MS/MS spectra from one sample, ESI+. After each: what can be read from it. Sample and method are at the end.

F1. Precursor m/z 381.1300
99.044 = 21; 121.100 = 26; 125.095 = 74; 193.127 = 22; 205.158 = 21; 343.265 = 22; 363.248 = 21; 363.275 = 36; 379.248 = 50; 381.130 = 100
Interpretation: Ion formula probably C20H22NaO6+. A better scan would help confirm this. Retention 5.5 min.

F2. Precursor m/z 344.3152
163.072 = 17; 165.128 = 9 (C11H17O+); 203.129 = 8; 240.230 = 29 (C15H30NO+); 278.286 = 19; 279.289 = 10; 308.293 = 100 (C20H38NO+); 309.300 = 32; 326.304 = 23 (C20H40NO2+); 344.311 = 25 (C20H42NO3+ (precursor))
Interpretation: Ion C20H42NO3+, likely [M+H]+ of C20H41NO3; structure open. Retention 5.5 min.

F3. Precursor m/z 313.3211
91.056 = 5; 107.086 = 5 (C8H11+); 112.076 = 5 (C6H10NO+); 149.060 = 13; 268.262 = 100 (C17H34NO+); 269.263 = 12; 293.210 = 5; 294.213 = 5; 295.223 = 9; 313.320 = 78 (C19H41N2O+ (precursor))
Interpretation: Ion C19H41N2O+, likely [M+H]+ of C19H40N2O; structure open. A better scan would help confirm this. Retention 5.5 min.
Ranked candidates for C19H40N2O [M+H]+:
N-[3-(dimethylamino)propyl]tetradecanamide, CCCCCCCCCCCCCC(=O)NCCCN(C)C: 0.11
other: 0.89

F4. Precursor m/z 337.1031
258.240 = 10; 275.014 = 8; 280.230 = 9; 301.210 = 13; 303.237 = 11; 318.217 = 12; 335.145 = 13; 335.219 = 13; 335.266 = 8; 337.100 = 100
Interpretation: Ion formula probably C18H18NaO5+. Another ion of the same compound would help confirm this. Retention 5.5 min.

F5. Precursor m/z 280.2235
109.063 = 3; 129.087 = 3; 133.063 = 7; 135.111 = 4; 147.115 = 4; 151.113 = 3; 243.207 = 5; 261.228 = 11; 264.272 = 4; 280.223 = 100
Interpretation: The ion is C15H31NNaO2+. Another ion of the same compound would help confirm this. Retention 5.6 min.

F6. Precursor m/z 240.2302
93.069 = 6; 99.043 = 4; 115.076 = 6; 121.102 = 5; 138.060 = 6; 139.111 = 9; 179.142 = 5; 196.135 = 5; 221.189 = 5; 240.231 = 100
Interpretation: Ion formula probably C15H30NO+. Another ion of the same compound would help confirm this. Retention 5.6 min.

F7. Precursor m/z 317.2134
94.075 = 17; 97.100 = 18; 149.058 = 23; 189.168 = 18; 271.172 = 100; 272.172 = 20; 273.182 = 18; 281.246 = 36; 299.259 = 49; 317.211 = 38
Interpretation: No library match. No formula scored well. Mass differences fit C2H6O to 271.172. Low-mass fragments fit 97.100 C7H13+. Retention 5.6 min.

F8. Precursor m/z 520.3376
124.998 = 4; 163.152 = 3; 184.073 = 100 (C5H15NO4P+); 185.081 = 6 (C9H13O4+); 216.144 = 3; 243.178 = 3; 256.960 = 4; 263.242 = 4; 327.253 = 3; 520.338 = 26 (C26H51NO7P+ (precursor))
Interpretation: Tentatively the lipid LPC 18:2 (C26H50NO7P, [M+H]+). Retention 5.6 min.

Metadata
Species: Homo sapiens
Instrument: maXis
Preparation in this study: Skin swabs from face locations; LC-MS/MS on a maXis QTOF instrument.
This injection: treatment: Colgate facial cleanser; material: facial skin swab; time: day 1, 4 hours after first use
Title: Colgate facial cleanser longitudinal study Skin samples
Keywords: Facial cleanser, skin, temporal
